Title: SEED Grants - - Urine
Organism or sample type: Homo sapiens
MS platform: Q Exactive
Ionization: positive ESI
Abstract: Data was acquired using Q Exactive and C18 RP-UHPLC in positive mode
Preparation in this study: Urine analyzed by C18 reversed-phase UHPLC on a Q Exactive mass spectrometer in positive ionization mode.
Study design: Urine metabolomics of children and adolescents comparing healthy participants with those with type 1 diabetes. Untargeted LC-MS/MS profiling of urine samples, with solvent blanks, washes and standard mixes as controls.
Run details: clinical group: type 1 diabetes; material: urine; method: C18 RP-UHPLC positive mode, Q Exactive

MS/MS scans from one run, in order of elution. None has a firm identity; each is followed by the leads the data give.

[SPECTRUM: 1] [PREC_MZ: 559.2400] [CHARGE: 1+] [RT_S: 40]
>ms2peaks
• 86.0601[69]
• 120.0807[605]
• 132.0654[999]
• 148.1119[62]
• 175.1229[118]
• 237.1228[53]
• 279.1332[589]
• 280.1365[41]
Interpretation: Low-mass fragments fit 148.1119 C10H14N+, 132.0654 C5H10NO3+, 120.0807 C8H10N+, 86.0601 C4H8NO+.

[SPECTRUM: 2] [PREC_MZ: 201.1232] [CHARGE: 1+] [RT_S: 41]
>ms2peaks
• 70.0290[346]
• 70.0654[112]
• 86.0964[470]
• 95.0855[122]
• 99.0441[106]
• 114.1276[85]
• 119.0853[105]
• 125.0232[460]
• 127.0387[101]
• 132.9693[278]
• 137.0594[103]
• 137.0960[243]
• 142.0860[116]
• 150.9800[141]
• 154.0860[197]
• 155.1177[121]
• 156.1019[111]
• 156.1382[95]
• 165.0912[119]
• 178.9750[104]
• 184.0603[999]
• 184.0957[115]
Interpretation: Best ion formula, uncertain: C9H17N2O3+.

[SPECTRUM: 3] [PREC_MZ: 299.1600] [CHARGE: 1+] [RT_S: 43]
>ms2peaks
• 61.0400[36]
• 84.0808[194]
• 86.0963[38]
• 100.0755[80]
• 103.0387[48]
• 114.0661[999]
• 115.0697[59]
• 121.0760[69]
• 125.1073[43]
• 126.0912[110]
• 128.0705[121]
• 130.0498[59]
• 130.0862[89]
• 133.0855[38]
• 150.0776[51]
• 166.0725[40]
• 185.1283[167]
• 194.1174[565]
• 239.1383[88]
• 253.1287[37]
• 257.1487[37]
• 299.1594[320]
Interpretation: Low-mass fragments fit 150.0776 C6H8N5+, 130.0862 C6H12NO2+, 130.0498 C5H8NO3+, 128.0705 C6H10NO2+, 126.0912 C7H12NO+, 121.0760 C7H9N2+, 114.0661 C4H8N3O+, 100.0755 C5H10NO+, 84.0808 C5H10N+.

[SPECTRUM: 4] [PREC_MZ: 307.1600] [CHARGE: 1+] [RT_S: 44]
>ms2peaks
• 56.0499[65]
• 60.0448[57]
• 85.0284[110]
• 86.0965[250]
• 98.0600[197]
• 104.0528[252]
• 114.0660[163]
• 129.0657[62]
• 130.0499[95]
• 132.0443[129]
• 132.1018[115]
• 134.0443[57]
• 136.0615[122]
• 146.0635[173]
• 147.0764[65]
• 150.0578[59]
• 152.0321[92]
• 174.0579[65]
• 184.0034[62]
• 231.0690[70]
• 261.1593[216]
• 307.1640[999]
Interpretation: Low-mass fragments fit 147.0764 C5H11N2O3+, 136.0615 C5H6N5+, 132.1018 C6H14NO2+, 130.0499 C5H8NO3+, 129.0657 C5H9N2O2+, 114.0660 C4H8N3O+, 98.0600 C5H8NO+, 86.0965 C5H12N+, 85.0284 C4H5O2+, 60.0448 C2H6NO+, 56.0499 C3H6N+.

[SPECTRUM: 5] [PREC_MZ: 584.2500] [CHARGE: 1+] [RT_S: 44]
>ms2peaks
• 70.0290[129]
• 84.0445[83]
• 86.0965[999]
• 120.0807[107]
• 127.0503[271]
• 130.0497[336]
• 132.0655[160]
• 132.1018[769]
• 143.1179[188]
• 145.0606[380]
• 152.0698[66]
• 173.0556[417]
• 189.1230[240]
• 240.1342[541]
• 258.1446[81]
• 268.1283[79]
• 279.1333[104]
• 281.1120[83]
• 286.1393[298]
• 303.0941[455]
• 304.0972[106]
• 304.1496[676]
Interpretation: Low-mass fragments fit 173.0556 C6H9N2O4+, 145.0606 C5H9N2O3+, 143.1179 C7H15N2O+, 132.1018 C6H14NO2+, 132.0655 C5H10NO3+, 130.0497 C5H8NO3+, 127.0503 C5H7N2O2+, 120.0807 C8H10N+, 86.0965 C5H12N+, 84.0445 C4H6NO+, 70.0290 C3H4NO+.

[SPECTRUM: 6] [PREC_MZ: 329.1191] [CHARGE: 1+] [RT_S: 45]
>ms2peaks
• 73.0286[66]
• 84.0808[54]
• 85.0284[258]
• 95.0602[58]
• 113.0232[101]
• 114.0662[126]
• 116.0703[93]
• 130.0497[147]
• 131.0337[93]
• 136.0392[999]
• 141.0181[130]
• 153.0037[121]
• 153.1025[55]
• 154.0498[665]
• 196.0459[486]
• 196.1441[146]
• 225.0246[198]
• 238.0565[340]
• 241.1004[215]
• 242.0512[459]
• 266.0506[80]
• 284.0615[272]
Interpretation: Mass differences fit C2H7N to 284.0615, C3H9NO2 to 238.0565. Low-mass fragments fit 130.0497 C5H8NO3+, 116.0703 C5H10NO2+, 114.0662 C4H8N3O+, 113.0232 C5H5O3+, 95.0602 C5H7N2+, 85.0284 C4H5O2+, 84.0808 C5H10N+, 73.0286 C3H5O2+. Ranked ion formulas (unconfirmed): C11H25N2O5S2+ 0.31.

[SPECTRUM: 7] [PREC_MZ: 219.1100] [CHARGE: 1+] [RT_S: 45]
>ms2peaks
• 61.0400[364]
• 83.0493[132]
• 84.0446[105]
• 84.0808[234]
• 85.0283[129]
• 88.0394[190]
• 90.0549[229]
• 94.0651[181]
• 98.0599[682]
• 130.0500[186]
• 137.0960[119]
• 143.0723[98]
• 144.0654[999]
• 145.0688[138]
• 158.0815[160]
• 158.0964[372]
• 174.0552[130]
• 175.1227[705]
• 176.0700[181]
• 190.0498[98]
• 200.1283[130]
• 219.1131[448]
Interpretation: Low-mass fragments fit 158.0815 C7H12NO3+, 144.0654 C6H10NO3+, 137.0960 C9H13O+, 130.0500 C5H8NO3+, 98.0599 C5H8NO+, 94.0651 C6H8N+, 90.0549 C3H8NO2+, 88.0394 C3H6NO2+, 85.0283 C4H5O2+, 84.0808 C5H10N+, 84.0446 C4H6NO+, 83.0493 C5H7O+.

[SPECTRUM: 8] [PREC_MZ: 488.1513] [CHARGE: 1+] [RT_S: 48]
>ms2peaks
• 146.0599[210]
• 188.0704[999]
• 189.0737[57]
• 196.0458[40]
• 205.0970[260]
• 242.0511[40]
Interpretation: Ranked ion formulas (unconfirmed): C20H30N3O7S2+ 0.08.

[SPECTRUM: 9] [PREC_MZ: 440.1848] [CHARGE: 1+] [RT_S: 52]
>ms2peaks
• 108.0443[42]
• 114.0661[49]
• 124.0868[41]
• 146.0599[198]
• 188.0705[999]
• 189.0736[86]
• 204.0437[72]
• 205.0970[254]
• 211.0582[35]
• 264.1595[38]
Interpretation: Ranked ion formulas (unconfirmed): C20H30N3O6S+ 0.58. The first would be C20H29N3O6S as [M+H]+. Assuming C20H30N3O6S+: fragments: 205.0970 C11H13N2O2+, 188.0705 C11H10NO2+, 146.0599 C9H8NO+, 124.0868 C6H10N3+, 114.0661 C4H8N3O+, 108.0443 C6H6NO+.

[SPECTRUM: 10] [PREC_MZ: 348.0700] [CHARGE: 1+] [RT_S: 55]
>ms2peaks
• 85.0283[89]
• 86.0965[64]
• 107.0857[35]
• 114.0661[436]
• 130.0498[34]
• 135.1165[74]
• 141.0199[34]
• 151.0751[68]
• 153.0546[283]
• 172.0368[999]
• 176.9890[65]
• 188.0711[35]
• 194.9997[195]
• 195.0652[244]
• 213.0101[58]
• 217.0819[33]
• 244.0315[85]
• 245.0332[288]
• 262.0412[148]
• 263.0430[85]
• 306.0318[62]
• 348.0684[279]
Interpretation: Ranked ion formulas (unconfirmed): C10H15N5O7P+ 0.66. The first would be C10H14N5O7P as [M+H]+. Assuming C10H15N5O7P+: fragments: 263.0430 C8H12N2O6P+, 172.0368 C3H11NO5P+, 114.0661 C4H8N3O+, 86.0965 C5H12N+, 85.0283 C4H5O2+.

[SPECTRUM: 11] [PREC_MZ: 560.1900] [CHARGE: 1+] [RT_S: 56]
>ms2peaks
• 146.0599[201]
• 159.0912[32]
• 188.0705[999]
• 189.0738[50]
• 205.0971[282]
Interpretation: Ranked ion formulas (unconfirmed): C23H34N3O11S+ 0.09.

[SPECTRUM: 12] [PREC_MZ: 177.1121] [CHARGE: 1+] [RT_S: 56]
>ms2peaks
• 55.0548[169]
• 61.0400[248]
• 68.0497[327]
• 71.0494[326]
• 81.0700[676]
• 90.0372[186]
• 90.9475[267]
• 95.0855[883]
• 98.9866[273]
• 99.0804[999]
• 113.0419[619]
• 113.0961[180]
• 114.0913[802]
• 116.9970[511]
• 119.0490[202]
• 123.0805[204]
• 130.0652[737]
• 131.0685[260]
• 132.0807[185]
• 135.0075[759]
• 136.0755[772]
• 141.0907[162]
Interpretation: Composition C8H17O4+; not identified further. Some main peaks are unassigned, so the spectrum may be mixed.

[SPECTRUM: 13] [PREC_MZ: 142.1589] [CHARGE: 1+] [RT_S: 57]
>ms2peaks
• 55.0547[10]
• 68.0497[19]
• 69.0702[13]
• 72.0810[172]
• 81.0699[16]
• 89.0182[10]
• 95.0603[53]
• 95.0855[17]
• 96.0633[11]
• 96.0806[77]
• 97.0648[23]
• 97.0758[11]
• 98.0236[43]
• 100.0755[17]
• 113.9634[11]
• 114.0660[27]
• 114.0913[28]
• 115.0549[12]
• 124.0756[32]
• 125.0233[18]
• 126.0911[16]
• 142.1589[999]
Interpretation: Composition C9H20N+; not identified further.

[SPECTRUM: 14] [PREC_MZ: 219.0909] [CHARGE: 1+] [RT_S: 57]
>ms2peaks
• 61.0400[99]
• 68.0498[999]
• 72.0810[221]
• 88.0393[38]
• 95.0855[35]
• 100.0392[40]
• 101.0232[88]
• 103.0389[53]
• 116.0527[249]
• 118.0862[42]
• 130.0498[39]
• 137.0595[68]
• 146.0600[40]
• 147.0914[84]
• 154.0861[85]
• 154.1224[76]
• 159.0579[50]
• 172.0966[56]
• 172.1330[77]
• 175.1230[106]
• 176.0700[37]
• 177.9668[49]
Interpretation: Low-mass fragments fit 172.0966 C8H14NO3+, 154.1224 C9H16NO+, 154.0861 C8H12NO2+, 72.0810 C4H10N+, 68.0498 C4H6N+. Ranked ion formulas (unconfirmed): C15H11N2+ 0.10.

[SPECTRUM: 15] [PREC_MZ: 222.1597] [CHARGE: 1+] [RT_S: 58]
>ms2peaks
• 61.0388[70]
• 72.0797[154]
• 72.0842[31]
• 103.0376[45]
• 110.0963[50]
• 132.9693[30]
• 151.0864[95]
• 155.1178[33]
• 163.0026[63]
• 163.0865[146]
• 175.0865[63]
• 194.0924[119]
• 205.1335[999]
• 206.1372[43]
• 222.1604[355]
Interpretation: Best ion formula, uncertain: C12H20N3O+. Another ion of the same compound would help confirm this.
Peaks:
72.0797 C4H10N+
110.0963 C7H12N+
151.0864 C8H11N2O+ loss of C4H9N
163.0865 C9H11N2O+ loss of C3H9N
205.1335 C12H17N2O+ loss of NH3
222.1604 C12H20N3O+ precursor

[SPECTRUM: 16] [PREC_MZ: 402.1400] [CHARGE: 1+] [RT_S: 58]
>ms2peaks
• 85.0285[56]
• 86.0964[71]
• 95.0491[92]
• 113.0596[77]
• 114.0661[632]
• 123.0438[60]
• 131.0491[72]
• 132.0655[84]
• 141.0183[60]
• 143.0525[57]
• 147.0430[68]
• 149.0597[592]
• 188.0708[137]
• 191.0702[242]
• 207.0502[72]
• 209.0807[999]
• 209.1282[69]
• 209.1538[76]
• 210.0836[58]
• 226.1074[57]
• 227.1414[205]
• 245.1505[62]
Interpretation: Ion C17H24NO10+, likely [M+NH4]+ of C17H20O10; structure open.
Peaks:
85.0285 C4H5O2+
95.0491 C6H7O+
113.0596 C6H9O2+
123.0438 C7H7O2+
131.0491 C9H7O+
141.0183 C6H5O4+
147.0430 C9H7O2+
149.0597 C9H9O2+
188.0708 C11H10NO2+
191.0702 C11H11O3+
207.0502 C7H11O7+
209.0807 C11H13O4+
209.1538 C13H21O2+
226.1074 C11H16NO4+

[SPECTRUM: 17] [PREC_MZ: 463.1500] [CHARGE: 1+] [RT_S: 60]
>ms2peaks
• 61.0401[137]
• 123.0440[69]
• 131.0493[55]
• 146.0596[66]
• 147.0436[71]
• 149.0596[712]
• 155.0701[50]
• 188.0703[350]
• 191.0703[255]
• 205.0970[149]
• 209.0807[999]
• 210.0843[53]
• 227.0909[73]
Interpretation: Low-mass fragments fit 123.0440 C7H7O2+. Ranked ion formulas (unconfirmed): C25H23N2O7+ 0.24.

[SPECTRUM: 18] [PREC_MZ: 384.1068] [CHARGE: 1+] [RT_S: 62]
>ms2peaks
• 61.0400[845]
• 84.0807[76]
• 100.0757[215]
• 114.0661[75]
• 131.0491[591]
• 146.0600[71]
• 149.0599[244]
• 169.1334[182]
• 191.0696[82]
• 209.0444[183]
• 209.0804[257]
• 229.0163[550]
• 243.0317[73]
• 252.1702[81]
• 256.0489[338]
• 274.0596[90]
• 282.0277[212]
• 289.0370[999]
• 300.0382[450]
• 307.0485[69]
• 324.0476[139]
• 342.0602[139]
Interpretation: Mass differences fit C3H6 to 342.0602. Low-mass fragments fit 169.1334 C9H17N2O+, 114.0661 C4H8N3O+, 100.0757 C5H10NO+, 84.0807 C5H10N+. Ranked ion formulas (unconfirmed): C12H22N3O9S+ 0.23.

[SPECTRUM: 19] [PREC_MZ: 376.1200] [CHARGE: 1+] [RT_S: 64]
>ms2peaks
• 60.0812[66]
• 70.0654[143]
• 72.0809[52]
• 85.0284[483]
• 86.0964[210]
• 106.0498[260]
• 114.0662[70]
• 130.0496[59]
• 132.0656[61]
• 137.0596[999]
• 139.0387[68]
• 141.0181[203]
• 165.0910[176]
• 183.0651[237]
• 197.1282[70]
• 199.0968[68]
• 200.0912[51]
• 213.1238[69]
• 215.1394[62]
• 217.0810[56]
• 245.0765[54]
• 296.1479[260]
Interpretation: Low-mass fragments fit 139.0387 C7H7O3+, 132.0656 C5H10NO3+, 130.0496 C5H8NO3+, 114.0662 C4H8N3O+, 106.0498 C3H8NO3+, 86.0964 C5H12N+, 85.0284 C4H5O2+, 72.0809 C4H10N+, 70.0654 C4H8N+, 60.0812 C3H10N+.

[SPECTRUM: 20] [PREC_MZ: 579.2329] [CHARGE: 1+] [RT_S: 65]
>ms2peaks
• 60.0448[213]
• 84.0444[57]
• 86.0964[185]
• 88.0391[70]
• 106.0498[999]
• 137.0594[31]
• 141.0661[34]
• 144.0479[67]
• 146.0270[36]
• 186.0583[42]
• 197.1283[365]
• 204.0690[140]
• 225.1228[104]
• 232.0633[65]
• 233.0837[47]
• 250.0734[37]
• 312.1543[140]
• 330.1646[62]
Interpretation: Low-mass fragments fit 106.0498 C3H8NO3+, 88.0391 C3H6NO2+, 86.0964 C5H12N+, 84.0444 C4H6NO+, 60.0448 C2H6NO+.

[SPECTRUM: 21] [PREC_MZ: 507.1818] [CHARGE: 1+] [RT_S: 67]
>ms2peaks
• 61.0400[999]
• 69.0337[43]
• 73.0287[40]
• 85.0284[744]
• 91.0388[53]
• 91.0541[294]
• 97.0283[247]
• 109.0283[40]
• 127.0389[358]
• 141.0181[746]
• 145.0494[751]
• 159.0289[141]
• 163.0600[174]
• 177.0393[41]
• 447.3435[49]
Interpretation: Ranked ion formulas (unconfirmed): C20H31N2O13+ 0.88. Assuming C20H31N2O13+: main product ions: 177.0393 C6H9O6+, 163.0600 C6H11O5+, 159.0289 C6H7O5+, 145.0494 C6H9O4+, 141.0181 C6H5O4+, 127.0389 C6H7O3+, 109.0283 C6H5O2+, 97.0283 C5H5O2+, 91.0541 C7H7+, 91.0388 C3H7O3+, 85.0284 C4H5O2+, 73.0287 C3H5O2+, 69.0337 C4H5O+. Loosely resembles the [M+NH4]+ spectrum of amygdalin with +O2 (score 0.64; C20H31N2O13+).

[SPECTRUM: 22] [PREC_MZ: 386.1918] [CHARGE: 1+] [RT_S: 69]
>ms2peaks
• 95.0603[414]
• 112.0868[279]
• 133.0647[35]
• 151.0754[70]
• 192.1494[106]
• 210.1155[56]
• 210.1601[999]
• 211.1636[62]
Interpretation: Ion C17H28N3O7+, likely [M+H]+ of C17H27N3O7; structure open. Likely class: Organooxygen compounds.
Peaks:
95.0603 C5H7N2+
112.0868 C5H10N3+
151.0754 C9H11O2+
192.1494 C11H18N3+
210.1601 C11H20N3O+
Structure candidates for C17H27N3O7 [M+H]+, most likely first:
21% CCCCCC(=O)NCCc1cncn1C1OC(C(=O)O)C(O)C(O)C1O (in silico)
79% none of these
